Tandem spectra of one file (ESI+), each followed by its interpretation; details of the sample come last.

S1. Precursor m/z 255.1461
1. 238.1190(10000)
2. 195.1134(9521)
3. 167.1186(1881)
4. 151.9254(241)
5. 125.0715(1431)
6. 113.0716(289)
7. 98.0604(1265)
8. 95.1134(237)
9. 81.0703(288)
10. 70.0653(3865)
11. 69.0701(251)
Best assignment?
Ion C11H19N4O3+, likely [M+H]+ of C11H18N4O3; structure open. Confidence 0.81. Retention time: 1.5 min.
Peak formulas, by exact mass: 70.0653 C4H8N+ loss of C7H11N3O3; 98.0604 C5H8NO+ loss of C6H11N3O2; 125.0715 C6H9N2O+ loss of C5H10N2O2; 167.1186 C9H15N2O+ loss of C2H4N2O2; 195.1134 C10H15N2O2+ loss of CH4N2O; 238.1190 C11H16N3O3+ loss of NH3
Possible structures for C11H18N4O3 [M+H]+ (probability): NC(=O)NCCCC1NC(=O)C2CCCN2C1=O (in silico) 20%; something else 80%

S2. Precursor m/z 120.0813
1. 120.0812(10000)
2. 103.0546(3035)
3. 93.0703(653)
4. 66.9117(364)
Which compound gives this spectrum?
Best ion formula, uncertain: C8H10N+. Confidence 0.84. Retention time: 2.2 min.
Peak formulas, by exact mass: 93.0703 C7H9+ loss of HCN; 103.0546 C8H7+ loss of NH3; 120.0812 C8H10N+ precursor

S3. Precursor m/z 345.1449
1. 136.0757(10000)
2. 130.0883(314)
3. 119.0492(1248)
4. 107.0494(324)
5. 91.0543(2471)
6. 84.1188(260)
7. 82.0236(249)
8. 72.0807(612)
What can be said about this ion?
[M+H]+ of C18H20N2O5; probably Tyr-Tyr, NC(Cc1ccc(O)cc1)C(=O)NC(Cc1ccc(O)cc1)C(=O)O or a near isomer. Confidence 0.83. Retention time: 3.0 min.
Peak formulas, by exact mass: 72.0807 C4H10N+; 91.0543 C7H7+; 119.0492 C8H7O+; 136.0757 C8H10NO+
Possible structures for C18H20N2O5 [M+H]+ (probability): Tyr-Tyr, NC(Cc1ccc(O)cc1)C(=O)NC(Cc1ccc(O)cc1)C(=O)O 83%; something else 17%

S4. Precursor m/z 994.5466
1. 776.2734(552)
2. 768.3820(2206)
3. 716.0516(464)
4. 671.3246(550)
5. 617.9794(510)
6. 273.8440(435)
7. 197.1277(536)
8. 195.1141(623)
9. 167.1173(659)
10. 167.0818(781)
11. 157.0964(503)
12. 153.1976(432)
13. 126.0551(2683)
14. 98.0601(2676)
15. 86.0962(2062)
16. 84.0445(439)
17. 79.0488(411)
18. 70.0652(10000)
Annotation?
By mass alone: 167.0818 C8H11N2O2+, 126.0551 C6H8NO2+, 98.0601 C5H8NO+, 86.0962 C5H12N+, 70.0652 C4H8N+. Commonly read as 86.0962 (leucine or isoleucine immonium), 70.0652 (proline immonium), though other structures fit. Retention time: 4.4 min.

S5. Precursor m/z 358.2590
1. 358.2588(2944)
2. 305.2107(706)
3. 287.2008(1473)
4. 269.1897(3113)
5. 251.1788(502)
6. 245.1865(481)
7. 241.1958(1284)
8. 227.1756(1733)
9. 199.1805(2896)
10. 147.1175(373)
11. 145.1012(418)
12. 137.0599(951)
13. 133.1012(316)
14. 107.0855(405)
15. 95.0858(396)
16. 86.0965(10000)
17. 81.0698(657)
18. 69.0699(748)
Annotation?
Ranked ion formulas (unconfirmed): C19H36NO5+ 0.82. Top candidate: [M+H]+ of C19H35NO5. If C19H36NO5+: fragment formulas: 305.2107 C19H29O3+, 287.2008 C19H27O2+, 269.1897 C19H25O+, 241.1958 C18H25+, 145.1012 C11H13+, 137.0599 C8H9O2+, 107.0855 C8H11+, 86.0965 C5H12N+, 81.0698 C6H9+, 69.0699 C5H9+. Retention time: 4.4 min.

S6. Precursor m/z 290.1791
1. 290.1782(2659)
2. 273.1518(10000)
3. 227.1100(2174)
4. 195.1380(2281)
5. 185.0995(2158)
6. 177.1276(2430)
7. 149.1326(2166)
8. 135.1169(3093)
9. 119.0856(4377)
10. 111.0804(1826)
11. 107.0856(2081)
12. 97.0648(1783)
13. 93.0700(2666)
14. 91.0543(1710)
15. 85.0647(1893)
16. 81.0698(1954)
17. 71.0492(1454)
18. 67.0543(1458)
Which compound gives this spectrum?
Best ion formula, uncertain: C14H28NO3S+. Confidence 0.77. Retention time: 4.6 min.
Peak formulas, by exact mass: 67.0543 C5H7+; 71.0492 C4H7O+; 81.0698 C6H9+; 85.0647 C5H9O+; 91.0543 C7H7+ loss of C7H21NO3S; 93.0700 C7H9+ loss of C7H19NO3S; 97.0648 C6H9O+ loss of C8H19NO2S; 107.0856 C8H11+ loss of C6H17NO3S; 111.0804 C7H11O+ loss of C7H17NO2S; 119.0856 C9H11+ loss of C5H17NO3S; 135.1169 C10H15+ loss of C4H13NO3S; 149.1326 C11H17+ loss of C3H11NO3S; 177.1276 C12H17O+ loss of C2H11NO2S; 185.0995 C10H17OS+ loss of C4H11NO2; 195.1380 C12H19O2+ loss of C2H9NOS; 227.1100 C12H19O2S+ loss of C2H9NO; 273.1518 C14H25O3S+ loss of NH3; 290.1782 C14H28NO3S+ precursor

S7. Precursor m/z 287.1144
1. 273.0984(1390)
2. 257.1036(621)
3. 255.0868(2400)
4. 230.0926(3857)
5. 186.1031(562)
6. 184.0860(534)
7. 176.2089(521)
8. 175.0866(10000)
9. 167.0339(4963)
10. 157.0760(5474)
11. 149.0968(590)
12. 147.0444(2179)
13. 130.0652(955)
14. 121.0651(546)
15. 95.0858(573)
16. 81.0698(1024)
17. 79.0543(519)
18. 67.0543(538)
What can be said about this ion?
Ion C14H15N4O3+, likely [M+H]+ of C14H14N4O3; structure open. Likely class: Pteridines and derivatives. Confidence 0.90. Retention time: 4.6 min.
Peak formulas, by exact mass: 67.0543 C5H7+; 79.0543 C6H7+; 81.0698 C6H9+; 95.0858 C7H11+ loss of C7H4N4O3; 121.0651 C8H9O+ loss of C6H6N4O2; 130.0652 C9H8N+ loss of C5H7N3O3; 147.0444 C9H7O2+ loss of C5H8N4O; 149.0968 C10H13O+ loss of C4H2N4O2; 157.0760 C10H9N2+ loss of C4H6N2O3; 175.0866 C10H11N2O+ loss of C4H4N2O2; 184.0860 C11H10N3+ loss of C3H5NO3; 186.1031 C11H12N3+ loss of C3H3NO3; 230.0926 C12H12N3O2+ loss of C2H3NO; 255.0868 C13H11N4O2+ loss of CH4O; 257.1036 C13H13N4O2+ loss of CH2O; 273.0984 C13H13N4O3+ loss of CH2
Possible structures for C14H14N4O3 [M+H]+ (probability): 10-(methoxymethyl)-7,8-dimethylbenzo[g]pteridine-2,4-dione, COCn1c2nc(=O)[nH]c(=O)c-2nc2cc(C)c(C)cc21 31%; 10-(2-hydroxyethyl)-7,8-dimethylbenzo[g]pteridine-2,4-dione, Cc1cc2nc3c(=O)[nH]c(=O)nc-3n(CCO)c2cc1C 8%; COCn1c(=O)nc(O)c2nc3cc(C)c(C)cc3nc21 (in silico) 4%; Cc1cc2c(cc1C)[n+]([O-])c1c(=O)n(C)c(=O)nc-1n2C 3%; something else 54%

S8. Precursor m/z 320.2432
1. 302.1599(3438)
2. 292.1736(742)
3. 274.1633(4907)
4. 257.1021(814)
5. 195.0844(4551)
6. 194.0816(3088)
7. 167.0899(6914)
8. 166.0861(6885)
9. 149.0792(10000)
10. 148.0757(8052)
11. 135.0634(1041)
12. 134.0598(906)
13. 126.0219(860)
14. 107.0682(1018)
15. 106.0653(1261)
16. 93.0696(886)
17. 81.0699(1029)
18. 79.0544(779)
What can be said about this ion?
By mass alone: 106.0653 C7H8N+, 93.0696 C7H9+, 81.0699 C6H9+, 79.0544 C6H7+. Retention time: 4.8 min.

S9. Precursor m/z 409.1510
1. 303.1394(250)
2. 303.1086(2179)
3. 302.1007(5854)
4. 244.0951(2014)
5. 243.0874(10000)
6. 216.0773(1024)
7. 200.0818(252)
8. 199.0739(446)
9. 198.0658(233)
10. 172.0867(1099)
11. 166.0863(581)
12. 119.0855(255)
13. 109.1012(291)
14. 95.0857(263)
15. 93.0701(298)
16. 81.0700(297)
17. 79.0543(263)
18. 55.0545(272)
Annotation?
Best ion formula, uncertain: C21H21N4O5+. Confidence 0.67. Retention time: 5.4 min.
Peak formulas, by exact mass: 166.0863 C9H12NO2+; 172.0867 C10H10N3+; 216.0773 C11H10N3O2+ loss of C10H11NO3; 243.0874 C12H11N4O2+ loss of C9H10O3; 244.0951 C12H12N4O2+•; 302.1007 C14H14N4O4+•; 303.1086 C14H15N4O4+ loss of C7H6O

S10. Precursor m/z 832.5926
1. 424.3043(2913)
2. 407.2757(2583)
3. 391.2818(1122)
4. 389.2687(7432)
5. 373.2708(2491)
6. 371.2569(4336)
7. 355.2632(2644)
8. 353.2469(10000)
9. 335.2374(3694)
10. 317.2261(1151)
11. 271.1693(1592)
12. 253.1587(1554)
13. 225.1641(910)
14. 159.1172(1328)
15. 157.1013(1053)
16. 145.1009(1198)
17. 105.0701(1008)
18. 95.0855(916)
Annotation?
Best ion formula, uncertain: C48H82NO10+. Confidence 0.69. Retention time: 5.8 min.
Peak formulas, by exact mass: 95.0855 C7H11+; 105.0701 C8H9+; 145.1009 C11H13+; 157.1013 C12H13+; 159.1172 C12H15+; 225.1641 C17H21+; 253.1587 C18H21O+; 271.1693 C18H23O2+; 317.2261 C24H29+; 335.2374 C24H31O+; 353.2469 C24H33O2+; 355.2632 C24H35O2+; 371.2569 C24H35O3+; 389.2687 C24H37O4+; 424.3043 C24H42NO5+

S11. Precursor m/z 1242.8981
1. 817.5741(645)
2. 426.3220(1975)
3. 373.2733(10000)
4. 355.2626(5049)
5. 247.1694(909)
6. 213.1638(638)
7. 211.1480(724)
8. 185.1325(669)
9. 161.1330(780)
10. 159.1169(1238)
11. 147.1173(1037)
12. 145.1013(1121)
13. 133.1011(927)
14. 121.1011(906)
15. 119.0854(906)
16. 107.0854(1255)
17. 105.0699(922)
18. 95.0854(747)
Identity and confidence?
By mass alone: 161.1330 C12H17+, 159.1169 C12H15+, 147.1173 C11H15+, 145.1013 C11H13+, 133.1011 C10H13+, 121.1011 C9H13+, 119.0854 C9H11+, 107.0854 C8H11+, 105.0699 C8H9+, 95.0854 C7H11+. Retention time: 6.2 min.

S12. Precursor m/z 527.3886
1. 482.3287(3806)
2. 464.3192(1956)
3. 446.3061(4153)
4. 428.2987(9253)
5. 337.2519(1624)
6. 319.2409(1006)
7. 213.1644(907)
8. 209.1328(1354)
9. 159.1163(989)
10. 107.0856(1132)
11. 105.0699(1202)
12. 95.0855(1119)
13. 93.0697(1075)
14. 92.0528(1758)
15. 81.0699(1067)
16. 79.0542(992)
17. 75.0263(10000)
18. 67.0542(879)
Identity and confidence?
Ion C29H55N2O4S+, likely [M+NH4]+ of C29H51NO4S; structure open. Likely class: Steroids and steroid derivatives. Confidence 0.74. Retention time: 6.4 min.
Peak formulas, by exact mass: 67.0542 C5H7+; 75.0263 C3H7S+; 79.0542 C6H7+; 81.0699 C6H9+; 92.0528 C3H10NS+; 93.0697 C7H9+; 95.0855 C7H11+; 105.0699 C8H9+; 107.0856 C8H11+; 159.1163 C12H15+; 213.1644 C16H21+; 319.2409 C16H35N2O2S+; 337.2519 C16H37N2O3S+ loss of C13H18O; 428.2987 C27H42NOS+ loss of C2H13NO3; 464.3192 C27H46NO3S+ loss of C2H9NO; 482.3287 C27H48NO4S+ loss of C2H7N

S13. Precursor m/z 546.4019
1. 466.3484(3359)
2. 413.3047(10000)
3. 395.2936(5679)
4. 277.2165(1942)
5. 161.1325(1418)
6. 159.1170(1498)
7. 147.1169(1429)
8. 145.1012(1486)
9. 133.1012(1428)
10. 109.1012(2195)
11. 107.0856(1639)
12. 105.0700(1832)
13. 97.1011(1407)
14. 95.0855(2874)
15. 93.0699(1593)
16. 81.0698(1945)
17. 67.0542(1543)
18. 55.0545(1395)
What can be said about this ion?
By mass alone: 161.1325 C12H17+, 159.1170 C12H15+, 147.1169 C11H15+, 145.1012 C11H13+, 133.1012 C10H13+, 109.1012 C8H13+, 107.0856 C8H11+, 105.0700 C8H9+, 97.1011 C7H13+, 95.0855 C7H11+, 93.0699 C7H9+, 81.0698 C6H9+, 67.0542 C5H7+, 55.0545 C4H7+. Ranked ion formulas (unconfirmed): C29H56NO8+ 0.30. Retention time: 6.5 min.

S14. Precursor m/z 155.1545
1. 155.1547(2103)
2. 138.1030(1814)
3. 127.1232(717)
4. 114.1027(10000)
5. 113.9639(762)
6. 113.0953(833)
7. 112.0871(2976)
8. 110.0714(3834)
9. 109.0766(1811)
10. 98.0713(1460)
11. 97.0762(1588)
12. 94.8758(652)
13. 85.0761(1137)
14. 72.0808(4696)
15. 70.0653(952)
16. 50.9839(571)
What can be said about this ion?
Best ion formula, uncertain: C9H19N2+. This ion alone may not settle the call. Retention time: 8.9 min.

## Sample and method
Species: Mus musculus
MS platform: Q Exactive
Project: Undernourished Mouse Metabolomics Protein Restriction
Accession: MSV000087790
